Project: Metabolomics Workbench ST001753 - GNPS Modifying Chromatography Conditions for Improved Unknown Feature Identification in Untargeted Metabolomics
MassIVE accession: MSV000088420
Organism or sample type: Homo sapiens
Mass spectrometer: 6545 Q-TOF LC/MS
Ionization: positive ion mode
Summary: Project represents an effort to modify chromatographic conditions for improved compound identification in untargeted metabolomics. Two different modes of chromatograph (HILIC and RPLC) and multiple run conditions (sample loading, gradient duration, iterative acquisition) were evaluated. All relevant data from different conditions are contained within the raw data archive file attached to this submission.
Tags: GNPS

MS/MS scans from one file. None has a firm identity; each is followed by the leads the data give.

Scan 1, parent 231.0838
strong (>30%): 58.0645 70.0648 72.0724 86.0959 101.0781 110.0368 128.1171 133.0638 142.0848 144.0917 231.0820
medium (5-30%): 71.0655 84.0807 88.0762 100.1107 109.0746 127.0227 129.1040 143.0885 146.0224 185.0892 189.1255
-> Low-mass fragments fit 84.0807 C5H10N+, 70.0648 C4H8N+, 58.0645 C3H8N+.

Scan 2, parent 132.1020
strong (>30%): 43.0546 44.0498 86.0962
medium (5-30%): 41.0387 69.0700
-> [M+H]+ of C6H13NO2; a weak lead is Isoleucine, CCC(C)C(N)C(=O)O or something close to it.
Peaks:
86.0962 C5H12N+ loss of CH2O2
69.0700 C5H9+ loss of CH5NO2
44.0498 C2H6N+ loss of C4H8O2
43.0546 C3H7+ loss of C3H7NO2
41.0387 C3H5+ loss of C3H9NO2
Structure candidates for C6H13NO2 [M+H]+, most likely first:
Isoleucine, CCC(C)C(N)C(=O)O 0.66
Leucine, CC(C)CC(N)C(=O)O 0.16
not listed 0.18

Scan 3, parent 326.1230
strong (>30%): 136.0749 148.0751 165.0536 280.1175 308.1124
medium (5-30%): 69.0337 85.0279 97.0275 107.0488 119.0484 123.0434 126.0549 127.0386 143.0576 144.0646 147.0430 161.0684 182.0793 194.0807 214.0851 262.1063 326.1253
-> Likely N-Fructosyl tyrosine, O=C(O)C(Cc1ccc(O)cc1)NCC1(O)OC(CO)C(O)C1O or a close isomer (C15H21NO8, [M+H-H2O]+).
Peaks:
326.1253 precursor
308.1124 C15H18NO6+ loss of H2O
280.1175 C14H18NO5+ loss of CH2O2
262.1063 C14H16NO4+ loss of CH2O2 + H2O
214.0851 C13H12NO2+
194.0807 C10H12NO3+
165.0536 C9H9O3+
148.0751 C9H10NO+
147.0430 C9H7O2+
144.0646 C6H10NO3+
136.0749 C8H10NO+
127.0386 C6H7O3+
126.0549 C6H8NO2+
123.0434 C7H7O2+
119.0484 C8H7O+
107.0488 C7H7O+
97.0275 C5H5O2+
85.0279 C4H5O2+
69.0337 C4H5O+
Structure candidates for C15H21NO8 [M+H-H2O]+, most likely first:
N-Fructosyl tyrosine, O=C(O)C(Cc1ccc(O)cc1)NCC1(O)OC(CO)C(O)C1O 0.25
N-(1-deoxy-fructopyranos-1-yl)-tyrosine betaine, O=C(O)C(Cc1ccc(O)cc1)NCC1(O)OCC(O)C(O)C1O 0.12
O=C(O)C(Cc1ccc(O)cc1)NCC(=O)C(O)C(O)C(O)CO 0.08
O=C(O)C(Cc1ccc(O)cc1)NC1(CO)OC(CO)C(O)C1O 0.07
not listed 0.48

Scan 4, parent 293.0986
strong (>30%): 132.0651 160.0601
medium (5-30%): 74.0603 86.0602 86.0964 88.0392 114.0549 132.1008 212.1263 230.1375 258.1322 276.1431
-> [M+H]+ of C10H16N2O8, probably EDTA, O=C(O)CN(CCN(CC(=O)O)CC(=O)O)CC(=O)O.
Peaks:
160.0601 C6H10NO4+
132.1008 C6H14NO2+
132.0651 C5H10NO3+
114.0549 C5H8NO2+
88.0392 C3H6NO2+
86.0964 C5H12N+
86.0602 C4H8NO+
74.0603 C3H8NO+
Structure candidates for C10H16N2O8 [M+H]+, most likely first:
EDTA, O=C(O)CN(CCN(CC(=O)O)CC(=O)O)CC(=O)O 0.85
not listed 0.15

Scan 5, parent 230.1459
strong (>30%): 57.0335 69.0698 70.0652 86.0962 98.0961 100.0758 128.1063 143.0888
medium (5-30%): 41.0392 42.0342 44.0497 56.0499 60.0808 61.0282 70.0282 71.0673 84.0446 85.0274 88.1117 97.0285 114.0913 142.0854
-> Low-mass fragments fit 88.1117 C5H14N+, 86.0962 C5H12N+, 61.0282 C2H5O2+, 60.0808 C3H10N+, 44.0497 C2H6N+.

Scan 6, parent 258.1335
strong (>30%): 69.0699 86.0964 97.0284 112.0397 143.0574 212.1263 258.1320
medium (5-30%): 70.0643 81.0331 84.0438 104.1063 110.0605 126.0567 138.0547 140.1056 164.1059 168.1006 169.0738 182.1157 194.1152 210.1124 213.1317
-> The ion is C12H20NO5+.
Peaks:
258.1320 precursor
210.1124 C11H16NO3+ loss of CH4O2
168.1006 C9H14NO2+ loss of C3H6O3
164.1059 C10H14NO+ loss of C2H6O4
138.0547 C7H8NO2+
112.0397 C5H6NO2+
110.0605 C6H8NO+
104.1063 C5H14NO+
97.0284 C5H5O2+
86.0964 C5H12N+
84.0438 C4H6NO+
81.0331 C5H5O+
70.0643 C4H8N+
69.0699 C5H9+

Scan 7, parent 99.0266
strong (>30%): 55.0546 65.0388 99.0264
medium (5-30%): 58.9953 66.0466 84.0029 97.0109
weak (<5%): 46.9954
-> Ion C5H7S+, likely [M+H]+ of C5H6S; structure open.
Peaks:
99.0264 precursor
65.0388 C5H5+ loss of H2S
58.9953 C2H3S+ loss of C3H4
55.0546 C4H7+ loss of CS
46.9954 CH3S+ loss of C4H4
Structure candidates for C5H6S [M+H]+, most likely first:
3-Methylthiophene, Cc1ccsc1 0.30
penta-2,4-dienethial, C=CC=CC=S 0.14
2-Methylthiophene, Cc1cccs1 0.10
not listed 0.46

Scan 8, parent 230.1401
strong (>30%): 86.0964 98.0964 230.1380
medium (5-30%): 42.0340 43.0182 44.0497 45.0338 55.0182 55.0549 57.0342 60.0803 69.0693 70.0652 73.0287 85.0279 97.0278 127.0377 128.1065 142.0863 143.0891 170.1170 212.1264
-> Low-mass fragments fit 170.1170 C9H16NO2+, 142.0863 C7H12NO2+, 128.1065 C7H14NO+, 98.0964 C6H12N+, 86.0964 C5H12N+, 85.0279 C4H5O2+, 73.0287 C3H5O2+, 70.0652 C4H8N+, 69.0693 C5H9+, 60.0803 C3H10N+, 55.0182 C3H3O+, 45.0338 C2H5O+, 44.0497 C2H6N+, 43.0182 C2H3O+, 42.0340 C2H4N+.

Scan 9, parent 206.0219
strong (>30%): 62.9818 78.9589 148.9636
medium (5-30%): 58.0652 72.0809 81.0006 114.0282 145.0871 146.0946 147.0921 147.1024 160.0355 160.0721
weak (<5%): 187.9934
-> Low-mass fragments fit 58.0652 C3H8N+.

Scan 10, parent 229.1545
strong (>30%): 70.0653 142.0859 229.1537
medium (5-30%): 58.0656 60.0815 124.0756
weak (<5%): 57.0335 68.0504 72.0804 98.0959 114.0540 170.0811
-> [M]+ of C11H21N2O3; best candidate, uncertain: Tmap, CC(C(=O)N1CCCC1C(=O)[O-])[N+](C)(C)C.
Peaks:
229.1537 precursor
170.0811 C8H12NO3+ loss of C3H9N
142.0859 C7H12NO2+ loss of C4H9NO
124.0756 C7H10NO+
114.0540 C5H8NO2+
98.0959 C6H12N+
72.0804 C4H10N+
70.0653 C4H8N+
60.0815 C3H10N+
58.0656 C3H8N+
57.0335 C3H5O+
Structure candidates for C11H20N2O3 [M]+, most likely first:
Tmap, CC(C(=O)N1CCCC1C(=O)[O-])[N+](C)(C)C 0.69
not listed 0.31

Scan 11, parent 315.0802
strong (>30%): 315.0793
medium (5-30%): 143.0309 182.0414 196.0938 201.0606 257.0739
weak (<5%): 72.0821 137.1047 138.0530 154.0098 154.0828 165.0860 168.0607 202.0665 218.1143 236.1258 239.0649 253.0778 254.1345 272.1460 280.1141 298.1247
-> [M+Na]+ of C10H16N2O8; best candidate, uncertain: EDTA, O=C(O)CN(CCN(CC(=O)O)CC(=O)O)CC(=O)O. Likely class: Carboxylic acids and derivatives.
Peaks:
315.0793 precursor
257.0739 C8H14N2NaO6+ loss of C2H2O2
253.0778 C9H14N2NaO5+ loss of CH2O3
239.0649 C10H11N2O5+ loss of H5NaO3
201.0606 C5H13O8+
196.0938 C8H15NNaO3+
182.0414 C6H9NNaO4+
165.0860 C5H13N2O4+
154.0828 C6H13NNaO2+
154.0098 C4H5NNaO4+
143.0309 C4H8NaO4+
138.0530 C5H9NNaO2+
137.1047 C6H14N2Na+
Structure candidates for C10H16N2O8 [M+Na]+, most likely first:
EDTA, O=C(O)CN(CCN(CC(=O)O)CC(=O)O)CC(=O)O 0.65
C=C(OO)N(CCN(CC(=O)O)CC(=O)O)C(=C)OO 0.04
C=COON(CCN(CC(=O)O)CC(=O)O)OOC=C 0.04
CC(=O)ON(CCN(CC(=O)O)CC(=O)O)CC(=O)O 0.04
not listed 0.23

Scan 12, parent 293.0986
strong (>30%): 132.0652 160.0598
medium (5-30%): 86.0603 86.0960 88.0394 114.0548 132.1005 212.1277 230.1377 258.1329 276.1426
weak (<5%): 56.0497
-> [M+H]+ of C10H16N2O8, probably EDTA, O=C(O)CN(CCN(CC(=O)O)CC(=O)O)CC(=O)O.
Peaks:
160.0598 C6H10NO4+
132.0652 C5H10NO3+
114.0548 C5H8NO2+
88.0394 C3H6NO2+
86.0960 C5H12N+
86.0603 C4H8NO+
56.0497 C3H6N+
Structure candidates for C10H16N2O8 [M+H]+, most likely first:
EDTA, O=C(O)CN(CCN(CC(=O)O)CC(=O)O)CC(=O)O 0.85
not listed 0.15

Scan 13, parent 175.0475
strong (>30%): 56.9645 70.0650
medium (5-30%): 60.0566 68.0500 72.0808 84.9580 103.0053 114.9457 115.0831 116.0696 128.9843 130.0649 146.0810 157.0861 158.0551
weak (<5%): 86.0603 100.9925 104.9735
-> Low-mass fragments fit 68.0500 C4H6N+.

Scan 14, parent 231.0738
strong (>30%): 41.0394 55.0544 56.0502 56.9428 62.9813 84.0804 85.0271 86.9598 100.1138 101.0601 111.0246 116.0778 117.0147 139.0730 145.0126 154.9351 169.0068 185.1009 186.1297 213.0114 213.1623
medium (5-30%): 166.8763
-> Low-mass fragments fit 101.0601 C5H9O2+, 84.0804 C5H10N+, 55.0544 C4H7+.

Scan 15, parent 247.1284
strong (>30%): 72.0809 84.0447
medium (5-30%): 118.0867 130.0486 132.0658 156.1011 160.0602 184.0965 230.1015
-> [M+H]+ of C10H18N2O5; best candidate, uncertain: gamma-glutamylvaline, CC(C)C(NC(=O)CCC(N)C(=O)O)C(=O)O.
Peaks:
230.1015 C10H16NO5+ loss of NH3
184.0965 C9H14NO3+ loss of CH5NO2
160.0602 C6H10NO4+ loss of C4H9NO
156.1011 C8H14NO2+ loss of C2H5NO3
132.0658 C5H10NO3+
130.0486 C5H8NO3+
118.0867 C5H12NO2+
84.0447 C4H6NO+
72.0809 C4H10N+
Structure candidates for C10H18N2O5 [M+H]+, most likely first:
gamma-glutamylvaline, CC(C)C(NC(=O)CCC(N)C(=O)O)C(=O)O 0.68
2-amino-5-[[(1S)-1-carboxybutyl]amino]-5-oxopentanoic acid, CCCC(NC(=O)CCC(N)C(=O)O)C(=O)O 0.04
not listed 0.28
